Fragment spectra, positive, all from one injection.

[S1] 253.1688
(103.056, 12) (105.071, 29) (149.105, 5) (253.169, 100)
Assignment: Best ion formula, uncertain: C17H21N2+. This scan alone may not settle the call. RT = 2.9 min

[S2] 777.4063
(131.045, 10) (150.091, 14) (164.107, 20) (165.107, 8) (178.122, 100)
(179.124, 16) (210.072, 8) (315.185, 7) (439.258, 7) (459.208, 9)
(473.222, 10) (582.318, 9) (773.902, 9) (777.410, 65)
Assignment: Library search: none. No confident formula. Fragments with one fitting formula: 164.107 C10H14NO+, 150.091 C9H12NO+. RT = 3.0 min

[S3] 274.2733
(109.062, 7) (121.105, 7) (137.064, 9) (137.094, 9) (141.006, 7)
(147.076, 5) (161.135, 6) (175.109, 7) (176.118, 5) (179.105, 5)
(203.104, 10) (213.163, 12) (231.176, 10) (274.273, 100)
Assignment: Ion formula C16H36NO2+; adduct and structure open. This scan alone may not settle the call. RT = 3.4 min

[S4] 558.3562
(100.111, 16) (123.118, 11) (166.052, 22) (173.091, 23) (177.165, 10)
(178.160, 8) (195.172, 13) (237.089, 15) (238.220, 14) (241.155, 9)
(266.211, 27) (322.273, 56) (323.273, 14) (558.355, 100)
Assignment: Best ion formula, uncertain: C28H52N3O6S+. Another ion of the same compound would help confirm this. RT = 3.7 min.
Fragment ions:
- 558.355: C28H52N3O6S+ precursor
- 322.273: C20H36NO2+
- 266.211: C16H28NO2+
- 241.155: C12H21N2O3+
- 173.091: C7H13N2O3+
- 166.052: C5H12NO3S+
- 100.111: C6H14N+

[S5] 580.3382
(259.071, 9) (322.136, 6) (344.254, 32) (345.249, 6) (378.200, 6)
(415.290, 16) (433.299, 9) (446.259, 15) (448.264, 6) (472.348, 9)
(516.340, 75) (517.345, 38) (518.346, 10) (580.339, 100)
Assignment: Best ion formula, uncertain: C28H51N3NaO6S+. RT = 3.7 min.
Fragment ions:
- 580.339: C28H51N3NaO6S+ precursor
- 517.345: C27H48N3NaO5+•
- 472.348: C26H47N3NaO3+
- 415.290: C23H40N2NaO3+
- 378.200: C17H29N3NaO5+
- 345.249: C19H34N2NaO2+
- 322.136: C13H21N3NaO5+

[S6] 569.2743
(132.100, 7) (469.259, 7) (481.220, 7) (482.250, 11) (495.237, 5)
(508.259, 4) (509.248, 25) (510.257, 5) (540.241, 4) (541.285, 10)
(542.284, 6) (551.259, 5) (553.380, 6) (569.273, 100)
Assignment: Best ion formula, uncertain: C33H37N4O5+. This scan alone may not settle the call. RT = 4.1 min

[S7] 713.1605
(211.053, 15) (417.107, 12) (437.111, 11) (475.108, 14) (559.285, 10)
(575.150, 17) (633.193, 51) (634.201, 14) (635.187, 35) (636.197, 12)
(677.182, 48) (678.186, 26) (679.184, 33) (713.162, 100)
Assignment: Best ion formula, uncertain: C29H40Cl2N4NaO7S2+. RT = 4.4 min.
Fragment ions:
- 713.162: C29H40Cl2N4NaO7S2+ precursor
- 677.182: C29H39ClN4NaO7S2+ loss of HCl
- 635.187: C28H39ClN3NaO6S2+•
- 633.193: C28H39ClN4NaO5S2+ loss of CHClO2
Ranked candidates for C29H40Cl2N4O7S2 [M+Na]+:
- Lyngbyabellin A, CCC(C)C1N=C(O)CN=C(O)c2csc(n2)C(C(C)(C)O)OC(=O)C(C)(C)C(CCCC(C)(Cl)Cl)OC(=O)c2csc1n2 (0.19)
- not listed (0.81)

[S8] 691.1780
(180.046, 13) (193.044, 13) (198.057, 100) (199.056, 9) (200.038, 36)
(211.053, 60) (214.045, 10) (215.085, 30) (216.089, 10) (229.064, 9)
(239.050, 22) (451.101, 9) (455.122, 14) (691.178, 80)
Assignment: Ion C29H41Cl2N4O7S2+, likely [M+H]+ of C29H40Cl2N4O7S2; structure open. RT = 4.4 min.
Fragment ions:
- 691.178: C29H41Cl2N4O7S2+ precursor
- 200.038: C8H10NO3S+
- 198.057: C9H12NO2S+
- 193.044: C8H14ClOS+
Ranked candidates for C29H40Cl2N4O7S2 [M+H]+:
- Lyngbyabellin A, CCC(C)C1N=C(O)CN=C(O)c2csc(n2)C(C(C)(C)O)OC(=O)C(C)(C)C(CCCC(C)(Cl)Cl)OC(=O)c2csc1n2 (0.16)
- not listed (0.84)

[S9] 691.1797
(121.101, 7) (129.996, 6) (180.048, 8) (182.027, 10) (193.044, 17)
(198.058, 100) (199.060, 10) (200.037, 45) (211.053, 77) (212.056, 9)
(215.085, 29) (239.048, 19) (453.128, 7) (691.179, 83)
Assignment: Ion C29H41Cl2N4O7S2+, likely [M+H]+ of C29H40Cl2N4O7S2; structure open. RT = 4.5 min.
Fragment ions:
- 691.179: C29H41Cl2N4O7S2+ precursor
- 200.037: C8H10NO3S+
- 198.058: C9H12NO2S+
- 193.044: C8H14ClOS+
- 182.027: C8H8NO2S+
- 129.996: C4H4NO2S+
- 121.101: C9H13+
Ranked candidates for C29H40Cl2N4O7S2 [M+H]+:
- Lyngbyabellin A, CCC(C)C1N=C(O)CN=C(O)c2csc(n2)C(C(C)(C)O)OC(=O)C(C)(C)C(CCCC(C)(Cl)Cl)OC(=O)c2csc1n2 (0.16)
- not listed (0.84)

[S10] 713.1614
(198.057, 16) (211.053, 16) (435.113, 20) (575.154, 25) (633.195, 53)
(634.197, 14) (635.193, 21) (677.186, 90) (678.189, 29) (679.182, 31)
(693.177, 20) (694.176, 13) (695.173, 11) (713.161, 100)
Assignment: Best ion formula, uncertain: C29H40Cl2N4NaO7S2+. Another ion of the same compound would help confirm this. RT = 4.5 min

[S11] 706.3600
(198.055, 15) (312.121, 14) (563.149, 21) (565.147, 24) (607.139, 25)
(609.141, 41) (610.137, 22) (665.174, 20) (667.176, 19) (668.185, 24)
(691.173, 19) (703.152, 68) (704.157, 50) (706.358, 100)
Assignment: Best ion formula, uncertain: C36H53N5NaO6S+. Another ion of the same compound would help confirm this. Some main peaks are unassigned, so the spectrum may be mixed. RT = 4.6 min

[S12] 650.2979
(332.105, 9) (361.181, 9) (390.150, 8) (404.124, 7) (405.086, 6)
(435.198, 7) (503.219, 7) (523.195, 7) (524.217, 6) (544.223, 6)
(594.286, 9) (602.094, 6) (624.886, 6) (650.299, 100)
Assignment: Best ion formula, uncertain: C32H45N5NaO6S+. Another ion of the same compound would help confirm this. RT = 4.8 min.
Fragment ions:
- 650.299: C32H45N5NaO6S+ precursor
- 523.195: C25H32N4NaO5S+

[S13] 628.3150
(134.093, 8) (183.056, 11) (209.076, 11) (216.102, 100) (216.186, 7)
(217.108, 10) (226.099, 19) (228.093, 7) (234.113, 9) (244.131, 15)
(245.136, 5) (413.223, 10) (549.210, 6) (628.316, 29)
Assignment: Tentatively Ulongamide A, CCCC1NC(=O)c2csc(n2)C(C)NC(=O)C(C(C)C)N(C)C(=O)C(Cc2ccccc2)N(C)C(=O)C(C)OC(=O)C1C or a related isomer (C32H45N5O6S, [M+H]+). RT = 4.8 min.
Fragment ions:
- 628.316: C32H46N5O6S+ precursor
- 413.223: C24H33N2O2S+
- 234.113: C13H16NO3+
- 226.099: C10H16N3OS+
- 217.108: C11H13N4O+
- 216.102: C13H14NO2+
- 209.076: C6H13N2O6+
- 134.093: C4H12N3O2+
Ranked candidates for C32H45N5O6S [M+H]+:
- Ulongamide A, CCCC1NC(=O)c2csc(n2)C(C)NC(=O)C(C(C)C)N(C)C(=O)C(Cc2ccccc2)N(C)C(=O)C(C)OC(=O)C1C (0.35)
- CCCC1NC(=O)c2cnc(s2)C(C)NC(=O)C(C(C)C)N(C)C(=O)C(Cc2ccccc2)N(C)C(=O)C(C)OC(=O)C1C (0.13)
- guineamide B, CC1NC(=O)C(Cc2ccccc2)N(C)C(=O)C(C(C)C)N(C)C(=O)C(C(C)C)OC(=O)C(C)C(C)NC(=O)c2csc1n2 (0.03)
- not listed (0.49)

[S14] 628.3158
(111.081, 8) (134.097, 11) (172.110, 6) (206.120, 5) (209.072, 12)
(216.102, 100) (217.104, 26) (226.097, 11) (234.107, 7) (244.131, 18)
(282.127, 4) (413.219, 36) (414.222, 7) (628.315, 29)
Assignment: Tentatively Ulongamide A, CCCC1NC(=O)c2csc(n2)C(C)NC(=O)C(C(C)C)N(C)C(=O)C(Cc2ccccc2)N(C)C(=O)C(C)OC(=O)C1C or a related isomer (C32H45N5O6S, [M+H]+). RT = 4.8 min.
Fragment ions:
- 628.315: C32H46N5O6S+ precursor
- 234.107: C8H16N3O5+
- 216.102: C13H14NO2+
- 209.072: C8H11N5S+•
- 206.120: C9H20NO2S+
- 134.097: C9H12N+
Ranked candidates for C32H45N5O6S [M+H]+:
- Ulongamide A, CCCC1NC(=O)c2csc(n2)C(C)NC(=O)C(C(C)C)N(C)C(=O)C(Cc2ccccc2)N(C)C(=O)C(C)OC(=O)C1C (0.35)
- CCCC1NC(=O)c2cnc(s2)C(C)NC(=O)C(C(C)C)N(C)C(=O)C(Cc2ccccc2)N(C)C(=O)C(C)OC(=O)C1C (0.13)
- guineamide B, CC1NC(=O)C(Cc2ccccc2)N(C)C(=O)C(C(C)C)N(C)C(=O)C(C(C)C)OC(=O)C(C)C(C)NC(=O)c2csc1n2 (0.03)
- not listed (0.49)

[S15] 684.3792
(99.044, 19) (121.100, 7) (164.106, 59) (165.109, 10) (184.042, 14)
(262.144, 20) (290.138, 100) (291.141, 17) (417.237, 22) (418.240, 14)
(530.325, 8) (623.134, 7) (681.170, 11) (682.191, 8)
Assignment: Tentatively Lyngbyapeptin D, COC(C)=CC(=O)N(C)C(Cc1ccc(OC)cc1)C(=O)N(C)C(CC(C)C)C(=O)N(C)C(C(=O)N1CCCC1c1nccs1)C(C)C or a related isomer (C36H53N5O6S, [M+H]+). RT = 4.8 min.
Fragment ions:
- 418.240: C24H36NO3S+
- 417.237: C23H33N2O5+
- 262.144: C15H20NO3+
- 184.042: C8H10NO2S+
- 164.106: C10H14NO+
- 121.100: C9H13+
- 99.044: C5H7O2+
Ranked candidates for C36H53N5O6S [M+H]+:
- Lyngbyapeptin D, COC(C)=CC(=O)N(C)C(Cc1ccc(OC)cc1)C(=O)N(C)C(CC(C)C)C(=O)N(C)C(C(=O)N1CCCC1c1nccs1)C(C)C (0.41)
- not listed (0.59)

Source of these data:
Organism: Alcyonacea (coral)
Acquired on: maXis 4G
Preparation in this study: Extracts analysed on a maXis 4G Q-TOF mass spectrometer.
Material: coral extract
Method: maXis 4G, LC-MS/MS
Study: SIO coral
Accession: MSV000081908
